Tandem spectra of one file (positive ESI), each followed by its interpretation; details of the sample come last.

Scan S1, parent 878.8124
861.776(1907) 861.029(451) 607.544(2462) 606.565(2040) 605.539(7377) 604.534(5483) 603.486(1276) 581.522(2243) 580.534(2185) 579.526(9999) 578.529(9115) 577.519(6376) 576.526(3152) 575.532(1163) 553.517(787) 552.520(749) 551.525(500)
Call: Best ion formula, uncertain: C55H106NO6+. The selected precursor is its M+2 isotope peak. tR 28.4 min.

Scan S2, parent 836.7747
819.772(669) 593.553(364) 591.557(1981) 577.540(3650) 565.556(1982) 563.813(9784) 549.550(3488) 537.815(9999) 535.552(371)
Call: Best ion formula, uncertain: C52H102NO6+. Much of the strong signal is not assigned to this ion. tR 28.0 min.

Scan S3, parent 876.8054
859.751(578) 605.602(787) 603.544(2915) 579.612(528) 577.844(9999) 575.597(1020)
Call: Best ion formula, uncertain: C55H106NO6+. Much of the strong signal is not assigned to this ion. tR 28.4 min.

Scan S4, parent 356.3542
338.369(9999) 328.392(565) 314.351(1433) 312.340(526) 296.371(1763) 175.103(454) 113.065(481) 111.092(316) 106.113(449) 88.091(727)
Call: Best ion formula, uncertain: C22H46NO2+. Much of the strong signal is not assigned to this ion. tR 28.3 min.

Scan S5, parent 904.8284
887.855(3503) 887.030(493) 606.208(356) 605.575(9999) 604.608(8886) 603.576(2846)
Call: The ion is C57H108NO6+. The selected precursor is its M+2 isotope peak. tR 28.3 min.

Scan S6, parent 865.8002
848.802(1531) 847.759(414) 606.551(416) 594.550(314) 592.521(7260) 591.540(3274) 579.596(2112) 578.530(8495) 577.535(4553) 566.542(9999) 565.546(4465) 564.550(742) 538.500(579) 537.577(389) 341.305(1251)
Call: Best ion formula, uncertain: C53H105N2O6+. A better scan would help confirm this. tR 28.3 min.
Peak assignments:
606.551: C38H72NO4+
592.521: C36H68N2O4+•
591.540: C38H71O4+
577.535: C36H69N2O3+

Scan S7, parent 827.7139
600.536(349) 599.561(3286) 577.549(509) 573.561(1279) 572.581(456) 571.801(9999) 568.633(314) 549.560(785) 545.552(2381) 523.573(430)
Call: The ion is C51H96NaO6+. A better scan would help confirm this. tR 27.9 min.

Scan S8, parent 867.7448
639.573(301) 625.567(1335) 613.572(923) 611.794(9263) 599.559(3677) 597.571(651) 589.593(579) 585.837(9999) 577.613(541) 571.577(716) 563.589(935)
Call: The ion is C54H100NaO6+. A better scan would help confirm this. Much of the strong signal is not assigned to this ion. tR 28.0 min.

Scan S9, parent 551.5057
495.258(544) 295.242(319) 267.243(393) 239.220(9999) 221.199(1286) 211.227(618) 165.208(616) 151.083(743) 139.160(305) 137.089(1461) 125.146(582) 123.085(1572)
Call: The ion is C35H67O4+. A better scan would help confirm this. Much of the strong signal is not assigned to this ion. tR 28.3 min.

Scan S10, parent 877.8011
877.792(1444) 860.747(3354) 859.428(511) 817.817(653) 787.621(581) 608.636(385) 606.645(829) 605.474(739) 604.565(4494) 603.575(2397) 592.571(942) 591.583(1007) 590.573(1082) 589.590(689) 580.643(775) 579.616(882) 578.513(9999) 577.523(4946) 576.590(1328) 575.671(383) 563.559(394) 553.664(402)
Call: Best ion formula, uncertain: C54H105N2O6+. Another ion of the same compound would help confirm this. tR 28.1 min.

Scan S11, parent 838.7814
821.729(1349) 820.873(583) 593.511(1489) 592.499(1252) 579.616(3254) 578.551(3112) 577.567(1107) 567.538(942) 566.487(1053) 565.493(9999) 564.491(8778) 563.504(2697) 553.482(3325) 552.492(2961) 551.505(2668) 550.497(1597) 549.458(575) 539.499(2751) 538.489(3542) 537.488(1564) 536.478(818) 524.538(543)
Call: Best ion formula, uncertain: C52H102NO6+. The selected precursor is its M+2 isotope peak. tR 28.1 min.

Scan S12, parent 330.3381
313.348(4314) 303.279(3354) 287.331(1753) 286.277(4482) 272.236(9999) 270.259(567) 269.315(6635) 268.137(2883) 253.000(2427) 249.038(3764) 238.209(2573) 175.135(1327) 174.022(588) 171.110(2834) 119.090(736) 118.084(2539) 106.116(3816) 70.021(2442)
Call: The ion is C20H44NO2+. Much of the strong signal is not assigned to this ion. tR 27.9 min.

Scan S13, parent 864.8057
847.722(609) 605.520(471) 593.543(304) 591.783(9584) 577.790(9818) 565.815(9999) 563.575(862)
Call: The ion is C54H106NO6+. A better scan would help confirm this. Much of the strong signal is not assigned to this ion. tR 28.4 min.

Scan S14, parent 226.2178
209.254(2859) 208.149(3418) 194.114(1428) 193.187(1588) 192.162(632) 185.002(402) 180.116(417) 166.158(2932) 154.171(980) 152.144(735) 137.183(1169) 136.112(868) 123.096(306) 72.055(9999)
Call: The ion is C14H28NO+. A better scan would help confirm this. Much of the strong signal is not assigned to this ion. tR 28.2 min.

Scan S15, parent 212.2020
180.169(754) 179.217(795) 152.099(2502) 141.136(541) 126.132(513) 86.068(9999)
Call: Best ion formula, uncertain: C13H26NO+. Much of the strong signal is not assigned to this ion. tR 28.0 min.

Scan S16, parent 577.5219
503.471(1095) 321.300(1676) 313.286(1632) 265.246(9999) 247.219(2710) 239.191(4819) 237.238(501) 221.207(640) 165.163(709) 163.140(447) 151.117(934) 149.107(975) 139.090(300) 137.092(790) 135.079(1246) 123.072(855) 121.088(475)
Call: Best ion formula, uncertain: C37H69O4+. A better scan would help confirm this. Much of the strong signal is not assigned to this ion. tR 28.3 min.

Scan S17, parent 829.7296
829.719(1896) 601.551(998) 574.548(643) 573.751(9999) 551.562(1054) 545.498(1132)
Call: The ion is C51H98NaO6+. A better scan would help confirm this. Much of the strong signal is not assigned to this ion. tR 28.4 min.

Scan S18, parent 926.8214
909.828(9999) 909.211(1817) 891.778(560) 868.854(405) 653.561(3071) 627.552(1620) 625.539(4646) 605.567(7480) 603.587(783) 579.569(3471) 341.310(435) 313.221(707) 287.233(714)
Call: Best ion formula, uncertain: C59H108NO6+. A better scan would help confirm this. tR 28.2 min.

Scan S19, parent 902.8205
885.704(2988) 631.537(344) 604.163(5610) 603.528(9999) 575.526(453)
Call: The ion is C57H108NO6+. tR 28.2 min.

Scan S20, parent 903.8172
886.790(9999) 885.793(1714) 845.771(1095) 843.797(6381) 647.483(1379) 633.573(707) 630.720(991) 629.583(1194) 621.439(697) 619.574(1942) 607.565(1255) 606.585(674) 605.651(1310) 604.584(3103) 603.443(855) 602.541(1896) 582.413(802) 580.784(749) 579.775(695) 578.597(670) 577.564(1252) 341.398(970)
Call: Best ion formula, uncertain: C56H107N2O6+. tR 28.1 min.
Peak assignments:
886.790: C56H104NO6+ loss of NH3
843.797: C54H103N2O4+ loss of C2H4O2
606.585: C39H76NO3+

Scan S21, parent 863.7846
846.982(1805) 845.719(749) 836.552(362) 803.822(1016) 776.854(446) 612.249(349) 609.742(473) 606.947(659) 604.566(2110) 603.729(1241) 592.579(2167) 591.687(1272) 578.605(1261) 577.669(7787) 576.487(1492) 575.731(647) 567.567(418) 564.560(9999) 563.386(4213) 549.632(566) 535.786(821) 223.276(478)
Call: Best ion formula, uncertain: C53H103N2O6+. Another ion of the same compound would help confirm this. tR 27.9 min.

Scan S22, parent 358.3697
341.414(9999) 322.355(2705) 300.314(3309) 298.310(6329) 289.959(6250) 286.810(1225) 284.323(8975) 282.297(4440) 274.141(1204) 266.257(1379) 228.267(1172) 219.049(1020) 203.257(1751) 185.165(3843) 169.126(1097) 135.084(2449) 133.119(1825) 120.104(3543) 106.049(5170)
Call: Best ion formula, uncertain: C22H48NO2+. tR 28.1 min.

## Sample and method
Organism or sample type: Homo sapiens
MS platform: LTQ Orbitrap Velos
This injection: material: cells; treatment: GFP plasmid; strain: HEK293T; time: 48 h
Project: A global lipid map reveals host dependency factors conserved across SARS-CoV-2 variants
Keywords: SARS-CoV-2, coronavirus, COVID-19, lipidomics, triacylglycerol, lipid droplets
